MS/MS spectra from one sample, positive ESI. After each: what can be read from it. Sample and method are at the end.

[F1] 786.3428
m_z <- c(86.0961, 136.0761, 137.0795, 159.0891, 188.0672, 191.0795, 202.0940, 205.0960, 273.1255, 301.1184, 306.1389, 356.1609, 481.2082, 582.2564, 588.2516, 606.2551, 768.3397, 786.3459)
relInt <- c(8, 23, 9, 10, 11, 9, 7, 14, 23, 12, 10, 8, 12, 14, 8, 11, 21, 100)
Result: By mass alone: 136.0761 C8H10NO+, 86.0961 C5H12N+. Commonly read as 136.0761 (tyrosine immonium), 86.0961 (leucine or isoleucine immonium), though other structures fit. Retention 171 s.

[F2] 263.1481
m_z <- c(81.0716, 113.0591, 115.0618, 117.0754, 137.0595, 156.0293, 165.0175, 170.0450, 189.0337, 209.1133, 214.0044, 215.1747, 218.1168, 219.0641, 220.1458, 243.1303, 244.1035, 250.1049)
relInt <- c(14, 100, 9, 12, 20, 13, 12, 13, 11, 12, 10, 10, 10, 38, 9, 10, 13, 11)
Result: Tentative composition C12H23O6+. Retention 172 s.

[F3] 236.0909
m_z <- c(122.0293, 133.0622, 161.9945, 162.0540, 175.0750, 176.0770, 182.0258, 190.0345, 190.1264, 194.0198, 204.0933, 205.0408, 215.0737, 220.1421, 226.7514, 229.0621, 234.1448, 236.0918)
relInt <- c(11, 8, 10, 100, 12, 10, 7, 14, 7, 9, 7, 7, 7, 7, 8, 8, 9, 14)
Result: Ion C12H14NO4+, likely [M+H]+ of C12H13NO4; structure open. Retention 174 s.
Fragment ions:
162.0540 C9H8NO2+ (loss of C3H6O2)
175.0750 C11H11O2+ (loss of CH3NO2)
236.0918 C12H14NO4+ (precursor)

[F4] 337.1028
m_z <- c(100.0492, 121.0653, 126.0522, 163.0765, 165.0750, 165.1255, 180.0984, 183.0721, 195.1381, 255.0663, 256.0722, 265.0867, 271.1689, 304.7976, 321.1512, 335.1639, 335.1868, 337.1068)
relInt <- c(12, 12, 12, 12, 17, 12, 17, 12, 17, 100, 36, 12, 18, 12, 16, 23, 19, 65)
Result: By mass alone: 121.0653 C8H9O+. Retention 177 s.

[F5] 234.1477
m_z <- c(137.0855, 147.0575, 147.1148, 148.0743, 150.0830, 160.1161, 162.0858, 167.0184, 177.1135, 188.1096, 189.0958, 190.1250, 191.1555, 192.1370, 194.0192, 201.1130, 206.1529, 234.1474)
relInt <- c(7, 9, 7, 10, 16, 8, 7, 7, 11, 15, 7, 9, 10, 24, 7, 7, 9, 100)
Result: Tentative composition C14H20NO2+. Retention 181 s.

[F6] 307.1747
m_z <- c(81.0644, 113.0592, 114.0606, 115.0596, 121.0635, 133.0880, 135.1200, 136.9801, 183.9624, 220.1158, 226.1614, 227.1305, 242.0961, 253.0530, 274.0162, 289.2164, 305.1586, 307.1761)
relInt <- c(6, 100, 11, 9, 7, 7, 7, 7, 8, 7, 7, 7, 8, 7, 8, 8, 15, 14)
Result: Ranked ion formulas (unconfirmed): C15H23N4O3+ (score 0.13, explains 35%). Retention 182 s.

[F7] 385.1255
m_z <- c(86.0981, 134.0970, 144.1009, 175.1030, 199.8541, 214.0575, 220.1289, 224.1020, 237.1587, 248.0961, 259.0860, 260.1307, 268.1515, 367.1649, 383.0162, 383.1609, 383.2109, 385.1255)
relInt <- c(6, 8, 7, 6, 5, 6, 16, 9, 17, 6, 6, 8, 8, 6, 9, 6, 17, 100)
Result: Not annotated. Retention 183 s.

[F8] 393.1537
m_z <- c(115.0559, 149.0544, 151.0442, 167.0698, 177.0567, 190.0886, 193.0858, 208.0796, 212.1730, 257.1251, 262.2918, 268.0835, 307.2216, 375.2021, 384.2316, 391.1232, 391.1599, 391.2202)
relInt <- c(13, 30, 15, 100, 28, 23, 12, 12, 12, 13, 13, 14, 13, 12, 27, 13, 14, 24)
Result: Tentative composition C20H25O8+. Some main peaks are unassigned, so the spectrum may be mixed. Retention 185 s.

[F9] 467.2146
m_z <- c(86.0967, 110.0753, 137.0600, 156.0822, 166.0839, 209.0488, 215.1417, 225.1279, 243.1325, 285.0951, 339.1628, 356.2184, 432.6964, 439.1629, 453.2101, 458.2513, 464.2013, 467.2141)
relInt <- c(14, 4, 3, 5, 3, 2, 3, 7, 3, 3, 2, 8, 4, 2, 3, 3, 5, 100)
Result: [M+Na]+ of C24H32N2O6; best candidate, uncertain: JBIR-94, COc1cc(CCC(=O)NCCCCNC(=O)CCc2ccc(O)c(OC)c2)ccc1O. Class: Phenols. This ion alone may not settle the call. Retention 186 s.
Fragment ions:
86.0967 C5H12N+
137.0600 C8H9O2+
166.0839 C7H13NNaO2+
215.1417 C15H19O+
225.1279 C16H17O+
243.1325 C11H19N2O4+
285.0951 C14H16NNaO4+•
467.2141 C24H32N2NaO6+ (precursor)

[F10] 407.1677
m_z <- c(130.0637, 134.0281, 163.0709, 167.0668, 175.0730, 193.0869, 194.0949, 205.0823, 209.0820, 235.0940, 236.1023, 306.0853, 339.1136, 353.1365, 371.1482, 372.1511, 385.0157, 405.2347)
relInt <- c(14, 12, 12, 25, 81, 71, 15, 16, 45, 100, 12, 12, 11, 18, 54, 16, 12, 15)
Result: Ion formula C21H27O8+; adduct and structure open. This scan alone may not settle the call. Some main peaks are unassigned, so the spectrum may be mixed. Retention 186 s.

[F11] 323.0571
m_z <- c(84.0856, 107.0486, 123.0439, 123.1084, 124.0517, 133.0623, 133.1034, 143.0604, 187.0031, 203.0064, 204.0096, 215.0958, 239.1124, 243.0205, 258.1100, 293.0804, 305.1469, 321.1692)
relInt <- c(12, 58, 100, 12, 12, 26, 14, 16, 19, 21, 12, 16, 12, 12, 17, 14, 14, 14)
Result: By mass alone: 143.0604 C9H7N2+, 123.0439 C7H7O2+. Retention 186 s.

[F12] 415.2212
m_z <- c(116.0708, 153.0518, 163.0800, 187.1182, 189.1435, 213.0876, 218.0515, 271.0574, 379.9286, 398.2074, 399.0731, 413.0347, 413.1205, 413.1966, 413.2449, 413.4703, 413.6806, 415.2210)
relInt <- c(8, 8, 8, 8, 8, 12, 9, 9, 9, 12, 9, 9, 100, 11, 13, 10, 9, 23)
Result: By mass alone: 116.0708 C5H10NO2+. Retention 192 s.

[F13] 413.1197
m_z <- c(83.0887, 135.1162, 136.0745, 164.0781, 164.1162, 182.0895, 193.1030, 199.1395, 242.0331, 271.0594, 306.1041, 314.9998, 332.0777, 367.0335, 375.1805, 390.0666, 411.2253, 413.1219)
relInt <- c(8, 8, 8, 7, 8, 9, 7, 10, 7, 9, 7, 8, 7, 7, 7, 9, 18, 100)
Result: Tentative composition C20H22NaO8+. This scan alone may not settle the call. Retention 193 s.

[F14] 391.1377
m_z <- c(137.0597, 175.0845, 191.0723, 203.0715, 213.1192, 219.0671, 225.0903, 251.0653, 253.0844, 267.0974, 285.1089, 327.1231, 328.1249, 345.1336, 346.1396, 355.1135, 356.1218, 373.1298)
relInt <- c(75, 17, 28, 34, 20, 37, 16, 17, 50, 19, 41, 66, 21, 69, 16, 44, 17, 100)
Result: Ion formula C20H23O8+; adduct and structure open. Retention 194 s.

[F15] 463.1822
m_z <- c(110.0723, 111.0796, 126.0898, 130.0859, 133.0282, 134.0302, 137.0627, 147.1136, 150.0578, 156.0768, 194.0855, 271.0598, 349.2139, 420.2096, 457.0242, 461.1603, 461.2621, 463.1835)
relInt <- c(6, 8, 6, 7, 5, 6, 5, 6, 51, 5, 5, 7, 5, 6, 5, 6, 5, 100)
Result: Tentative composition C24H28N2NaO6+. This ion alone may not settle the call. Retention 196 s.

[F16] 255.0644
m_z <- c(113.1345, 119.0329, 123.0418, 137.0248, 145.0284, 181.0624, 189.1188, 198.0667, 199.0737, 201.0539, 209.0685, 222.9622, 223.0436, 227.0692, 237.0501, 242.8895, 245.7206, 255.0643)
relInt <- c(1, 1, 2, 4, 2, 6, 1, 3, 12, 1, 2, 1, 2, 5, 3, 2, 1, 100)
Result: Ion formula C15H11O4+; adduct and structure open. Retention 201 s.

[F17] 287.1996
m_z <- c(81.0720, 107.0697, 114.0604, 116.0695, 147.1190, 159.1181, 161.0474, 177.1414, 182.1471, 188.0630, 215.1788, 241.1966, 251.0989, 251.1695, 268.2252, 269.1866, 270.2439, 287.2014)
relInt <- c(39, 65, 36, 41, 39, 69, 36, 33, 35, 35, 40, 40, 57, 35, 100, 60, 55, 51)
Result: Tentative composition C19H27O2+. Retention 203 s.

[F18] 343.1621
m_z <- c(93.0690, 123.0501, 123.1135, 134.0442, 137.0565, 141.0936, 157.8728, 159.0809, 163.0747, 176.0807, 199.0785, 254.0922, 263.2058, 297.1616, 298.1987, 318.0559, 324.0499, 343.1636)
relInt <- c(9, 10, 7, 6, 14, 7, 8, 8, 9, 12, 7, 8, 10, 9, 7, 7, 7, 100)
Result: Ion formula C17H24N2NaO4+; adduct and structure open. This ion alone may not settle the call. Retention 207 s.

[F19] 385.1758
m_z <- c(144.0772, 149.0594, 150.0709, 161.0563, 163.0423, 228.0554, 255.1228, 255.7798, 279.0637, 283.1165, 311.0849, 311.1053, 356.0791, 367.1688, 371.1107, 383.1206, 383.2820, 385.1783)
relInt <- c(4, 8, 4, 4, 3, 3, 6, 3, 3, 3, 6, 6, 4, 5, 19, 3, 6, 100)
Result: Not annotated. Retention 213 s.

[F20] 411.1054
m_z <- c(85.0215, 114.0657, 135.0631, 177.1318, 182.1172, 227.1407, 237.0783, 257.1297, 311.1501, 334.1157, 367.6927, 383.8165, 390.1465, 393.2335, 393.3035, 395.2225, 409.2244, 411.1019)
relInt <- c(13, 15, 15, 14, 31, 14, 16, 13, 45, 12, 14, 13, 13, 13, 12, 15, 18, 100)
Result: Tentative composition C20H20NaO8+. This ion alone may not settle the call. Retention 214 s.

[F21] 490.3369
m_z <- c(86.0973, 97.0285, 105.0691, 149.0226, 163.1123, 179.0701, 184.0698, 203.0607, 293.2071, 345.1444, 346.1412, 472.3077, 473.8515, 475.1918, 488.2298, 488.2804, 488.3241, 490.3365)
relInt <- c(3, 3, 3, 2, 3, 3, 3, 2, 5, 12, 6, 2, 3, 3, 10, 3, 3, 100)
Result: By mass alone: 105.0691 C8H9+, 97.0285 C5H5O2+. Retention 218 s.

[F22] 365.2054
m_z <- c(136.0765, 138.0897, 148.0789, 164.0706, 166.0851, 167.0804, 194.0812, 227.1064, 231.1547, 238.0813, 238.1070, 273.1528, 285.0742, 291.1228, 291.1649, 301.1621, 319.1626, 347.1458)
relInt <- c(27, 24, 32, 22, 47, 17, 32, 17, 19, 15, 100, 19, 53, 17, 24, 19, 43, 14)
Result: Mass differences fit C2H6O to 319.1626. Retention 219 s.

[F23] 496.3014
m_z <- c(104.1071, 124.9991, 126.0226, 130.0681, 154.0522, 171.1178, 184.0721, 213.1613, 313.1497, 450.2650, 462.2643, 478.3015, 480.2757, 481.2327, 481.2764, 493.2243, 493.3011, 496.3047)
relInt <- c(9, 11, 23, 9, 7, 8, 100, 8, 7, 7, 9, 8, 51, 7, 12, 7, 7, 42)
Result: A weak lead: PC 15:0, C23H46NO8P, [M+H]+. Retention 220 s.
Fragment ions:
104.1071 C5H14NO+
124.9991 C2H6O4P+
184.0721 C5H15NO4P+
496.3047 C23H47NO8P+ (precursor)

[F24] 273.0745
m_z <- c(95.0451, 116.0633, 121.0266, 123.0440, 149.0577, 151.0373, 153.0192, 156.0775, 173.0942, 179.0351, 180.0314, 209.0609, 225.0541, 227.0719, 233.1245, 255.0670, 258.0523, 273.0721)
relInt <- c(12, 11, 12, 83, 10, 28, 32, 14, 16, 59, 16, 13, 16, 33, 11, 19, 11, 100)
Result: By mass alone: 123.0440 C7H7O2+. Retention 226 s.

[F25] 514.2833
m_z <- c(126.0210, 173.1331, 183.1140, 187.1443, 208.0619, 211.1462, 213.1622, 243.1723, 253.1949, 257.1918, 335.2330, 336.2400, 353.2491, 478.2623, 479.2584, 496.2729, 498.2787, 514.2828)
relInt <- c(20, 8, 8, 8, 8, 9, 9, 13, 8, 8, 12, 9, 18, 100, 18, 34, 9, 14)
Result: Tentative composition C26H44NO7S+. Retention 227 s.
Fragment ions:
126.0210 C2H8NO3S+
213.1622 C16H21+
253.1949 C19H25+
257.1918 C15H29OS+
353.2491 C21H37O2S+
478.2623 C26H40NO5S+ (loss of 2 H2O)
496.2729 C26H42NO6S+ (loss of H2O)
514.2828 C26H44NO7S+ (precursor)
Chance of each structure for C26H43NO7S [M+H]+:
7-oxo-taurodeoxycholate, CC(CCC(=O)NCCS(=O)(=O)O)C1CCC2C3C(=O)CC4CC(O)CCC4(C)C3CC(O)C12C (0.38)
CC(CCC(=O)NCCS(=O)(=O)O)C1CCC2C3C(O)CC4CC(O)CCC4(C)C3CC(=O)C12C (0.06)
not listed (0.56)

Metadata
Organism or sample type: Mus musculus
Instrument: Bruker impact HD (Q-TOF)
Time: embryonic day 17.5
Material: feces
Project: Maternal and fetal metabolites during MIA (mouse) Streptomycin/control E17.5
